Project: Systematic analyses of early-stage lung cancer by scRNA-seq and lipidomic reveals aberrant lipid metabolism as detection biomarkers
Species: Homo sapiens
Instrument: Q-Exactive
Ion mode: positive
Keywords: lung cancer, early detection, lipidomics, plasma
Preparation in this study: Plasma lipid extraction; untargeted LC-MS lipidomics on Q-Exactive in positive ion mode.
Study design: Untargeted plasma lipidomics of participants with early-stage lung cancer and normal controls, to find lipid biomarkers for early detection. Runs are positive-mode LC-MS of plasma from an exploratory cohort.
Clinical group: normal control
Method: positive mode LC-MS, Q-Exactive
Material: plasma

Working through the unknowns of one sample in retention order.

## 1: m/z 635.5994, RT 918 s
55.0551	5	C4H7+
57.0709	42	C4H9+
59.0613	2
67.0552	17	C5H7+
69.0709	12	C5H9+
71.0865	49	C5H11+
81.0708	30	C6H9+
83.0863	15	C6H11+
85.1021	23	C6H13+
91.9301	5
95.0863	37	C7H11+
96.0898	2
97.1021	14	C7H13+
99.1171	2
102.1284	2
109.1020	20	C8H13+
111.1175	5	C8H15+
123.1172	7	C9H15+
137.1336	2
151.1489	2
267.2694	2
310.2864	2
635.5994	100	C41H79O4+ precursor
Annotation: Best ion formula, uncertain: C41H79O4+.

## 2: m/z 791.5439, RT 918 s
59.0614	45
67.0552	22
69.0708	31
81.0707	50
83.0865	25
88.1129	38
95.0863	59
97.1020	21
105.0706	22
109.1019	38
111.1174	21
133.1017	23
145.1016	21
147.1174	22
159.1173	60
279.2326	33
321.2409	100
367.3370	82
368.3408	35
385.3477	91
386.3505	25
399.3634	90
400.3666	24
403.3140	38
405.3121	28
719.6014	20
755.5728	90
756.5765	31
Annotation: Mass differences fit HCl to 755.5728. Low-mass fragments fit 111.1174 C8H15+, 109.1019 C8H13+, 105.0706 C8H9+, 97.1020 C7H13+, 95.0863 C7H11+, 88.1129 C5H14N+, 83.0865 C6H11+, 81.0707 C6H9+, 69.0708 C5H9+, 67.0552 C5H7+, 59.0614 C2H7N2+. Formula: undetermined. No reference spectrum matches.

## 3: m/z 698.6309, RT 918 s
57.0709	11	C4H9+
59.0614	82
71.0864	11	C5H11+
81.0709	5	C6H9+
83.0862	4	C6H11+
85.1020	6	C6H13+
91.9337	4
95.0863	9	C7H11+
109.1016	3
341.3061	100	C21H41O3+
342.3093	15
580.6364	3
Annotation: Best ion formula, uncertain: C42H84NO6+. Estimated probability 0.54.

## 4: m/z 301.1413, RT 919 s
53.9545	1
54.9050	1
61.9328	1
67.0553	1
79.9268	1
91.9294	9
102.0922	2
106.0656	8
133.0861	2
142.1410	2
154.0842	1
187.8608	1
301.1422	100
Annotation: Best ion formula, uncertain: C16H22NaO4+. A better scan would help confirm this.

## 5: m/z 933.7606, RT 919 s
67.0549	5	C5H7+
69.0706	3
81.0707	11	C6H9+
83.0863	4	C6H11+
85.1020	3
88.1129	100	C5H14N+
91.9268	4
91.9331	15
95.0863	11	C7H11+
97.1019	3
105.0704	5	C8H9+
107.0860	3
109.1019	4	C8H13+
159.1172	11	C12H15+
184.0745	9
367.3358	16
399.3627	20
400.3676	5
403.3131	14	C28H39N2+
661.4398	3
897.7532	7	C59H97N2O4+ (2 H2O lost)
Annotation: Best ion formula, uncertain: C59H101N2O6+. This ion alone may not settle the call. Estimated probability 0.60.

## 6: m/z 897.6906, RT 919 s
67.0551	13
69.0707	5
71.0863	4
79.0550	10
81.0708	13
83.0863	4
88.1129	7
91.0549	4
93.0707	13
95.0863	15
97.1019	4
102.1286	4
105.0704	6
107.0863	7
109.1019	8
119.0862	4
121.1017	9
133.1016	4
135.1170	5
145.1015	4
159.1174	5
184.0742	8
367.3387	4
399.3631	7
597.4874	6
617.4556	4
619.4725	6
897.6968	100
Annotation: Low-mass fragments fit 121.1017 C9H13+, 119.0862 C9H11+, 109.1019 C8H13+, 107.0863 C8H11+, 105.0704 C8H9+, 102.1286 C6H16N+, 97.1019 C7H13+, 95.0863 C7H11+, 93.0707 C7H9+, 91.0549 C7H7+, 88.1129 C5H14N+, 83.0863 C6H11+, 81.0708 C6H9+, 79.0550 C6H7+, 71.0863 C5H11+, 69.0707 C5H9+, 67.0551 C5H7+. Formula: undetermined. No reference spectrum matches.

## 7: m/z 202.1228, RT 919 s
174.0918	44	C11H12NO+ (C2H4 lost)
175.0952	4
202.1232	100	C13H16NO+ precursor
Annotation: [M+H]+ of C13H15NO; best candidate, uncertain: 6-ethoxy-2,4-dimethylquinoline, CCOc1ccc2nc(C)cc(C)c2c1. Estimated probability 0.66.
Candidates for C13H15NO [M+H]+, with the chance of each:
- 0.66 6-ethoxy-2,4-dimethylquinoline, CCOc1ccc2nc(C)cc(C)c2c1
- 0.34 not listed

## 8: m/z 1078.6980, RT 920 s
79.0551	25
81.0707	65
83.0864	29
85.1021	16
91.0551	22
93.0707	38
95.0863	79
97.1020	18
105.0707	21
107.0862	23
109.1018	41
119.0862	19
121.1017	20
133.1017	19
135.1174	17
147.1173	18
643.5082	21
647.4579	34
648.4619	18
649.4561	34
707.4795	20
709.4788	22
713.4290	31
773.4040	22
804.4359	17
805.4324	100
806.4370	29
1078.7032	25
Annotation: Low-mass fragments fit 133.1017 C10H13+, 121.1017 C9H13+, 119.0862 C9H11+, 109.1018 C8H13+, 107.0862 C8H11+, 105.0707 C8H9+, 97.1020 C7H13+, 95.0863 C7H11+, 93.0707 C7H9+, 91.0551 C7H7+, 85.1021 C6H13+, 83.0864 C6H11+, 81.0707 C6H9+, 79.0551 C6H7+. Formula: undetermined. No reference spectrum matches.

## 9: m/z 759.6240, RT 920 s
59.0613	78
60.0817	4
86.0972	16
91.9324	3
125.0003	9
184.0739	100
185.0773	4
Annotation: Low-mass fragments fit 86.0972 C5H12N+, 59.0613 C2H7N2+. Formula: undetermined. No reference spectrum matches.

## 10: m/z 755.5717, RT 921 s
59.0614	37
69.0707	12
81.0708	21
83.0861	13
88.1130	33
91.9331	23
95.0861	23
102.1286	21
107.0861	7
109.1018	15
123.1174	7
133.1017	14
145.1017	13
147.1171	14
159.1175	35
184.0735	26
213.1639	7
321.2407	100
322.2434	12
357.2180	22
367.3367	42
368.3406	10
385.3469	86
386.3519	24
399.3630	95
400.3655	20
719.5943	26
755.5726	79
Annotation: Mass differences fit HCl to 719.5943. Low-mass fragments fit 123.1174 C9H15+, 109.1018 C8H13+, 107.0861 C8H11+, 102.1286 C6H16N+, 95.0861 C7H11+, 88.1130 C5H14N+, 83.0861 C6H11+, 81.0708 C6H9+, 69.0707 C5H9+, 59.0614 C2H7N2+. Formula candidates: C42H80N2O7P+ (score 0.12, explains 91%). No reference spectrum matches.

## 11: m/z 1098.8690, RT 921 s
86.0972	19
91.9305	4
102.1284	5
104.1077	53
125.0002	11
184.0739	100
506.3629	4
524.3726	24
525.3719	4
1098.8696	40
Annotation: Low-mass fragments fit 104.1077 C5H14NO+, 102.1284 C6H16N+, 86.0972 C5H12N+. Formula: undetermined. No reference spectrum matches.

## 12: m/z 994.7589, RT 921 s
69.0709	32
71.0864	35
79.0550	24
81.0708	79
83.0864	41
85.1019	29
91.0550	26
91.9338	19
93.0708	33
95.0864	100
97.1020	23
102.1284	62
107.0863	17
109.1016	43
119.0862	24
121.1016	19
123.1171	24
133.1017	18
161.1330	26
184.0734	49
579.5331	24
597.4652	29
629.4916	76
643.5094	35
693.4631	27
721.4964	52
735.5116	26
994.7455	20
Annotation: Low-mass fragments fit 133.1017 C10H13+, 121.1016 C9H13+, 119.0862 C9H11+, 109.1016 C8H13+, 107.0863 C8H11+, 102.1284 C6H16N+, 97.1020 C7H13+, 95.0864 C7H11+, 93.0708 C7H9+, 91.0550 C7H7+, 85.1019 C6H13+, 83.0864 C6H11+, 81.0708 C6H9+, 79.0550 C6H7+, 71.0864 C5H11+, 69.0709 C5H9+. Formula: undetermined. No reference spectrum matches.

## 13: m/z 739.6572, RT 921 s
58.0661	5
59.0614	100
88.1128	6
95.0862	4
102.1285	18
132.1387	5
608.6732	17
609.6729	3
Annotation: Low-mass fragments fit 132.1387 C7H18NO+, 102.1285 C6H16N+, 88.1128 C5H14N+, 59.0614 C2H7N2+, 58.0661 C3H8N+. Formula candidates: C44H87N2O6+ (score 0.33, explains 100%). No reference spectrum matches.

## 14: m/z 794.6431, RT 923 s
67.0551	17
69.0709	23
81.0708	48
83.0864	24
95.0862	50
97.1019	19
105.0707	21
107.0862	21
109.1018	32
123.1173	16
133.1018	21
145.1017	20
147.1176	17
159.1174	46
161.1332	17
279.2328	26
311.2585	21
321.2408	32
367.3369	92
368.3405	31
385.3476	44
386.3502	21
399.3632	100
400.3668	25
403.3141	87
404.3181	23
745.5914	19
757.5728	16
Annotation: Low-mass fragments fit 147.1176 C11H15+, 133.1018 C10H13+, 109.1018 C8H13+, 107.0862 C8H11+, 105.0707 C8H9+, 97.1019 C7H13+, 95.0862 C7H11+, 83.0864 C6H11+, 81.0708 C6H9+, 69.0709 C5H9+, 67.0551 C5H7+. Formula: undetermined. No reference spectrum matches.

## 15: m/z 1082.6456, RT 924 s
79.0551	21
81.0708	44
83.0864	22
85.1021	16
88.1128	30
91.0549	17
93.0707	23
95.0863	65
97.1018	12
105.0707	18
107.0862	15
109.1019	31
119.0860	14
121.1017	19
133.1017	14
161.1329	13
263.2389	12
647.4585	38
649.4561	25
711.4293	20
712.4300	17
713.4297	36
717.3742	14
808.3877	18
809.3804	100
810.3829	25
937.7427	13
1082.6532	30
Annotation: Low-mass fragments fit 121.1017 C9H13+, 119.0860 C9H11+, 109.1019 C8H13+, 107.0862 C8H11+, 105.0707 C8H9+, 97.1018 C7H13+, 95.0863 C7H11+, 93.0707 C7H9+, 91.0549 C7H7+, 88.1128 C5H14N+, 85.1021 C6H13+, 83.0864 C6H11+, 81.0708 C6H9+, 79.0551 C6H7+. Formula: undetermined. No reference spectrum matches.

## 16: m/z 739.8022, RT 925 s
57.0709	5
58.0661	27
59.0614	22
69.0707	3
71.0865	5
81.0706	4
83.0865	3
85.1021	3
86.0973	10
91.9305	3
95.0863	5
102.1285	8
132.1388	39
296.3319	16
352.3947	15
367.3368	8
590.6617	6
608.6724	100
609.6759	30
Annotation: Low-mass fragments fit 132.1388 C7H18NO+, 102.1285 C6H16N+, 95.0863 C7H11+, 86.0973 C5H12N+, 59.0614 C2H7N2+, 58.0661 C3H8N+, 57.0709 C4H9+. Formula: undetermined. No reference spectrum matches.

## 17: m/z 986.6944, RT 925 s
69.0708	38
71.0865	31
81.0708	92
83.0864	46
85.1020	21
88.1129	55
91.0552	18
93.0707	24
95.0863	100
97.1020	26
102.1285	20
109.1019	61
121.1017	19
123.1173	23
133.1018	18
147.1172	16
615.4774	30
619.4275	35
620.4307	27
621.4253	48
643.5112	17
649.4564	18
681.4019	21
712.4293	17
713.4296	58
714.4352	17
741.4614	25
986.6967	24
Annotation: Low-mass fragments fit 133.1018 C10H13+, 123.1173 C9H15+, 121.1017 C9H13+, 109.1019 C8H13+, 102.1285 C6H16N+, 97.1020 C7H13+, 95.0863 C7H11+, 93.0707 C7H9+, 91.0552 C7H7+, 88.1129 C5H14N+, 85.1020 C6H13+, 83.0864 C6H11+, 81.0708 C6H9+, 71.0865 C5H11+, 69.0708 C5H9+. Formula: undetermined. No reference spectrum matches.

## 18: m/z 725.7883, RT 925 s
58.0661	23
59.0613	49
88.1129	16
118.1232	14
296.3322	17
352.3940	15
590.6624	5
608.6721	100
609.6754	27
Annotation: Low-mass fragments fit 118.1232 C6H16NO+, 88.1129 C5H14N+, 59.0613 C2H7N2+, 58.0661 C3H8N+. Formula: undetermined. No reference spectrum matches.

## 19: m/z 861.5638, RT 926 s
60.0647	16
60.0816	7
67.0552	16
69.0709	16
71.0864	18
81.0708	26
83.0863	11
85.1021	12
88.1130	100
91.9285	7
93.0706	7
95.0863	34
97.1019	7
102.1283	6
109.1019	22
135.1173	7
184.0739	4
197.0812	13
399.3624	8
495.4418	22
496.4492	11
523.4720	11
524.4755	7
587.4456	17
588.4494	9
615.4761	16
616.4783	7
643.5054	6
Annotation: Low-mass fragments fit 109.1019 C8H13+, 102.1283 C6H16N+, 97.1019 C7H13+, 95.0863 C7H11+, 93.0706 C7H9+, 88.1130 C5H14N+, 85.1021 C6H13+, 83.0863 C6H11+, 81.0708 C6H9+, 71.0864 C5H11+, 69.0709 C5H9+, 67.0552 C5H7+, 60.0816 C3H10N+. Formula: undetermined. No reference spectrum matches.
